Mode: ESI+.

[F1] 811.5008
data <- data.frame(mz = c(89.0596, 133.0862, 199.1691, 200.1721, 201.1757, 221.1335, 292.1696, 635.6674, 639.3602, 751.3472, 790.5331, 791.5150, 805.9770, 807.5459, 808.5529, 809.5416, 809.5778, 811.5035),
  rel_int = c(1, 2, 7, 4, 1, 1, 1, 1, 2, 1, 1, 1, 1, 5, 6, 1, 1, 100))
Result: [M+Na]+ of C38H76O16; best candidate, uncertain: CCCCCCCCCC(=O)OCCOCCOCCOCCOCCOCCOCCOCCOCCOCCOCCOCCOCCOCCO. RT = 5.6 min

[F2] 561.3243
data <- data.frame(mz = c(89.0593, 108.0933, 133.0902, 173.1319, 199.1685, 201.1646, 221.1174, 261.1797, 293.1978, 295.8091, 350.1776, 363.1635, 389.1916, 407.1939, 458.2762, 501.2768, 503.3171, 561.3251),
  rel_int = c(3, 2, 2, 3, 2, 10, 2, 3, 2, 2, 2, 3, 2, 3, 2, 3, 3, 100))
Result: Ion formula C26H50NaO11+; adduct and structure open. This scan alone may not settle the call. RT = 5.7 min

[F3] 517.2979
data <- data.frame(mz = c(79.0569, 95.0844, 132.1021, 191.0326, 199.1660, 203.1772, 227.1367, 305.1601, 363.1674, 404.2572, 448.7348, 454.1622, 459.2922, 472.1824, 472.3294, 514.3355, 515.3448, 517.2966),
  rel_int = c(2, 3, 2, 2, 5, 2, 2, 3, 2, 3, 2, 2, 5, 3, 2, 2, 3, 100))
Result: Ion formula C24H46NaO10+; adduct and structure open. This scan alone may not settle the call. RT = 5.7 min

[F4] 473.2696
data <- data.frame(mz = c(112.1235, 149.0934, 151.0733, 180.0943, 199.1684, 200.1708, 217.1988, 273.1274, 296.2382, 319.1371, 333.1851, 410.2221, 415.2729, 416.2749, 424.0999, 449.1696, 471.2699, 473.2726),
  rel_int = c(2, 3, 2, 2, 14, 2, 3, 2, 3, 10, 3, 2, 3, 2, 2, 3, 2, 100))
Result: Ion formula probably C22H42NaO9+. This scan alone may not settle the call. RT = 5.7 min

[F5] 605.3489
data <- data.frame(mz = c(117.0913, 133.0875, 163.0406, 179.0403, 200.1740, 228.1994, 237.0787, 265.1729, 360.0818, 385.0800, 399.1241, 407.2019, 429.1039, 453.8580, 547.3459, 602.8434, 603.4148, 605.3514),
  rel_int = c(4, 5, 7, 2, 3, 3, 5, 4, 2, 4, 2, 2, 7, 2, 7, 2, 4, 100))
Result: Ion formula C28H54NaO12+; adduct and structure open. This scan alone may not settle the call. RT = 5.7 min

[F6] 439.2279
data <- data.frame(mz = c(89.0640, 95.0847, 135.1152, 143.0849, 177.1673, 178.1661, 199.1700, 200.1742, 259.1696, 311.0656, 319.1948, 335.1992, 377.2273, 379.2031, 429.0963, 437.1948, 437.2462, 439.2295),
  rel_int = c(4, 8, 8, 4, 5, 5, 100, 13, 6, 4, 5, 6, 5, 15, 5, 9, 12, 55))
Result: Ion formula probably C21H36NaO8+. This scan alone may not settle the call. Estimated probability 0.83. RT = 5.7 min.
Peak formulas, by exact mass: 95.0847 C7H11+ | 143.0849 C11H11+ | 199.1700 C12H23O2+ | 377.2273 C20H34NaO5+ (loss of CH2O3) | 439.2295 precursor

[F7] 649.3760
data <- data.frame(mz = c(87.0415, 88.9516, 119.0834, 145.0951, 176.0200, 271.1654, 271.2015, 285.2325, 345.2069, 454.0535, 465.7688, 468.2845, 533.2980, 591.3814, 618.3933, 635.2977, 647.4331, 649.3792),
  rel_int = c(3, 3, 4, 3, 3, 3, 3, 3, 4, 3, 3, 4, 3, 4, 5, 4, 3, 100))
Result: Ion formula probably C30H58NaO13+. This scan alone may not settle the call. RT = 5.7 min

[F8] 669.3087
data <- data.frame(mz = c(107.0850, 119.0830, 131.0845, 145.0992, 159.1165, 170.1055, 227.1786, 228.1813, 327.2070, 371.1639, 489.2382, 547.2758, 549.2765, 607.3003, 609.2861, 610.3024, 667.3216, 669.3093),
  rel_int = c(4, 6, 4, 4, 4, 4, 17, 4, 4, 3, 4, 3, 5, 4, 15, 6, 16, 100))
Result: Ion formula probably C31H50NaO14+. RT = 5.8 min

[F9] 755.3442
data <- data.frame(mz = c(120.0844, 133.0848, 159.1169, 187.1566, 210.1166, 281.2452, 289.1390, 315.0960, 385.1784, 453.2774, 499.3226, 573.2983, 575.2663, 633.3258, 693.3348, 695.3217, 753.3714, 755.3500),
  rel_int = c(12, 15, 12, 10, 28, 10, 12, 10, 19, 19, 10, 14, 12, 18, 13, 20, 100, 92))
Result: Ion formula probably C35H56NaO16+. This ion alone may not settle the call. RT = 5.8 min

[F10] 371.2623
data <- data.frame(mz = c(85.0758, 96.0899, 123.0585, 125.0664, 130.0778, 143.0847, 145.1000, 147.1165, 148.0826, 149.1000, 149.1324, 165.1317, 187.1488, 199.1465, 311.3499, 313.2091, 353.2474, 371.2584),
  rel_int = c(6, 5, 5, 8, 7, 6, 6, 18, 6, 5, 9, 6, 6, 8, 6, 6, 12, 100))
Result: Small ions: 149.1324 C11H17+, 147.1165 C11H15+, 143.0847 C11H11+, 85.0758 C4H9N2+. No confident formula. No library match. RT = 5.8 min

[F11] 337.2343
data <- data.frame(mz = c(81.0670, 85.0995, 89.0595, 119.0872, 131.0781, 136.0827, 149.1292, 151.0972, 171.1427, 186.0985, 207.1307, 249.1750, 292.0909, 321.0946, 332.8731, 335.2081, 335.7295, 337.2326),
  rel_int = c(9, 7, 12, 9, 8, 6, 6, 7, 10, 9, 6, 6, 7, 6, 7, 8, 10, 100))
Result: Ion formula probably C18H34NaO4+. This ion alone may not settle the call. RT = 5.8 min

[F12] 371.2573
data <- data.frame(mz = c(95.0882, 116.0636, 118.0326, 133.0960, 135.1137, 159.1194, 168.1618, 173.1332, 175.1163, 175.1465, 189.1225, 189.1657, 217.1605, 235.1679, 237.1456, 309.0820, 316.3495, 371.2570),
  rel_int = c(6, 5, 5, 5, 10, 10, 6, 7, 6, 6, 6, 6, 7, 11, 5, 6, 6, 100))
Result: Ion formula probably C24H35O3+. RT = 5.8 min

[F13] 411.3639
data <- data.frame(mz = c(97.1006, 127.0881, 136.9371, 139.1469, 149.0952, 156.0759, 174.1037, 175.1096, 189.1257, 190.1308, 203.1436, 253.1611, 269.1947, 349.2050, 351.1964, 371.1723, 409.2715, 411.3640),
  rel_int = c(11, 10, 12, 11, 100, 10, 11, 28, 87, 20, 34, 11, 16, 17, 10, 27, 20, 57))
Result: Ion formula probably C29H47O+. This ion alone may not settle the call. RT = 5.8 min

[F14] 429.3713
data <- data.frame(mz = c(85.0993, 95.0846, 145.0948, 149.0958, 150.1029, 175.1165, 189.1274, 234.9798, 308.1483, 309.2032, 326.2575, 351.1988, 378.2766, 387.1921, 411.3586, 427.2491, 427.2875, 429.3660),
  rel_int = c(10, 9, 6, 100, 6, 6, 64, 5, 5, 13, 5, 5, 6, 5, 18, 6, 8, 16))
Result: Ion formula probably C29H49O2+. Estimated probability 0.86. RT = 5.8 min.
Peak formulas, by exact mass: 95.0846 C7H11+ | 149.0958 C10H13O+ | 189.1274 C13H17O+ | 411.3586 C29H47O+ (loss of H2O)

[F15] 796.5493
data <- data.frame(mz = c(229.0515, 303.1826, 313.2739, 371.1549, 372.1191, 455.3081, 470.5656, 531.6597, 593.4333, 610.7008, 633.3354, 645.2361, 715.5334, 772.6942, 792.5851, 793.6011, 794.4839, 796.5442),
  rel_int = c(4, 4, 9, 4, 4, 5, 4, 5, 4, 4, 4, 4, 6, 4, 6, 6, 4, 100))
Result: Ion formula probably C42H80NNaO9P+. This ion alone may not settle the call. RT = 5.8 min

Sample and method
Species: Homo sapiens
Instrument: maXis
Preparation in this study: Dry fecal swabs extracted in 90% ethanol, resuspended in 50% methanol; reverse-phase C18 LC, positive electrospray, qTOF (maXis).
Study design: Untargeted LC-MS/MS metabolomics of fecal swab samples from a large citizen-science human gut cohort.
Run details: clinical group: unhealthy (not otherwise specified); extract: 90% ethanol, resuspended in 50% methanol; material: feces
Title: AmericanGut3K dataset
